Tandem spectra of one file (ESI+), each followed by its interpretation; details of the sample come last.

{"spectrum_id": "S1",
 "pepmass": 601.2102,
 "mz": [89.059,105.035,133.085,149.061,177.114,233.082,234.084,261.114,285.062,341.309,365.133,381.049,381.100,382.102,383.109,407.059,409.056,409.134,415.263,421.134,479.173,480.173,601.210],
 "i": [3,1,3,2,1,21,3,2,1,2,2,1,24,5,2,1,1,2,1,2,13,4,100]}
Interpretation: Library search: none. Formula candidates: C22H37N2O17+, score 0.09. Low-mass fragments fit 89.059 C4H9O2+. Elutes at 434 s.

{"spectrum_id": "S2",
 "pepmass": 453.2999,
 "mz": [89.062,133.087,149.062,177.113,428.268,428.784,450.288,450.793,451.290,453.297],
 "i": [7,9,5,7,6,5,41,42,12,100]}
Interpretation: Tentative composition C27H42NaO4+. Another ion of the same compound would help confirm this. Elutes at 434 s.

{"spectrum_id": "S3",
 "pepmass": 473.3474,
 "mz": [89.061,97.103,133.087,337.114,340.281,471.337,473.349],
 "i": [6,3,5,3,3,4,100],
 "annotation": ["","C7H13+","","","","","C26H49O7+ precursor"]}
Interpretation: [M+H]+ of C26H48O7; best candidate, uncertain: 2,2-dicyclohexyl-1,4,7,10,13,16,19-heptaoxacyclohenicosane, C1CCC(C2(C3CCCCC3)COCCOCCOCCOCCOCCOCCO2)CC1. This scan alone may not settle the call. Elutes at 428 s.
Structure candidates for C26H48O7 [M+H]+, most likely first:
52% 2,2-dicyclohexyl-1,4,7,10,13,16,19-heptaoxacyclohenicosane, C1CCC(C2(C3CCCCC3)COCCOCCOCCOCCOCCOCCO2)CC1
48% something else

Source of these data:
Species: Homo sapiens
Instrument: maXis
Preparation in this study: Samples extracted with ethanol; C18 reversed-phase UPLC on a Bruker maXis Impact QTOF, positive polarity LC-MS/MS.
Method: C18 RP-UPLC maXis Impact positive mode
Material: feces
Clinical group: healthy late preterm infant
